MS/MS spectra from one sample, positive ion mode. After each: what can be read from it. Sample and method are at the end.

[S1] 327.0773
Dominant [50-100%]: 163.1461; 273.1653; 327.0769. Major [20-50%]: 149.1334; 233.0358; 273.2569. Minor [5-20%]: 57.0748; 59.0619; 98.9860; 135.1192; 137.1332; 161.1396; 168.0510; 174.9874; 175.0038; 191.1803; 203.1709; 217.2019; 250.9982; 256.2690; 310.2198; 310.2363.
No formula scored well. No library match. tR 183 s.

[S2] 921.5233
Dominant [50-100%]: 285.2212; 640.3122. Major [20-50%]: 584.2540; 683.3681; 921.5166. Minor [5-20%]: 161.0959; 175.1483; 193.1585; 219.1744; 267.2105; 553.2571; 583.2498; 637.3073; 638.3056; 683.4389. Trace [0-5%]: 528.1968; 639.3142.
Tentative composition C46H83O14P2+. Estimated probability 0.58. tR 159 s.
Peak formulas, by exact mass: m/z 161.0959 C11H13O+; m/z 175.1483 C13H19+; m/z 193.1585 C13H21O+; m/z 219.1744 C15H23O+; m/z 285.2212 C20H29O+; m/z 584.2540 C25H46O11P2+•; m/z 637.3073 C26H55O13P2+; m/z 921.5166 C46H83O14P2+ precursor
Possible structures for C46H82O14P2 [M+H]+ (probability): CCCCCCCCC=CCCCCCCCCCC(=O)OCC(COP(=O)(O)OCC(O)COP(=O)(O)O)OC(=O)CCCC=CCC=CCC=CC=CC(O)CCCCC 8%; CCCCCC=CCC(O)C=CC=CCC=CCCCC(=O)OC(COC(=O)CCCCCCCCCC=CCCCCCCCC)COP(=O)(O)OCC(O)COP(=O)(O)O 8%; CCCCCC=CC=CC(O)CC=CCC=CCCCC(=O)OC(COC(=O)CCCCCCCCCC=CCCCCCCCC)COP(=O)(O)OCC(O)COP(=O)(O)O 6%; CCCCCCCCC=CCCCCCCCCCC(=O)OCC(COP(=O)(O)OCC(O)COP(=O)(O)O)OC(=O)CCCC=CCC=CCC=CCC=CC(O)CCCC 4%; CCCCCC=CCC(O)C=CC=CCC=CCCCC(=O)OCC(COP(=O)(O)OCC(O)COP(=O)(O)O)OC(=O)CCCCCCCCCC=CCCCCCCCC 4%; other 70%

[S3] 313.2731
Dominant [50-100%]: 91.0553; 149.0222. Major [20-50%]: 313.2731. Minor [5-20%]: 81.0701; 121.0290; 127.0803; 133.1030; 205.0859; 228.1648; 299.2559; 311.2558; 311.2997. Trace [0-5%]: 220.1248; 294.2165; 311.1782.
Tentative composition C19H37O3+. This ion alone may not settle the call. tR 151 s.

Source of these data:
Organism: Mus musculus
Genotype: wild type
Material: retinal tissue
Time: 1 year old
Title: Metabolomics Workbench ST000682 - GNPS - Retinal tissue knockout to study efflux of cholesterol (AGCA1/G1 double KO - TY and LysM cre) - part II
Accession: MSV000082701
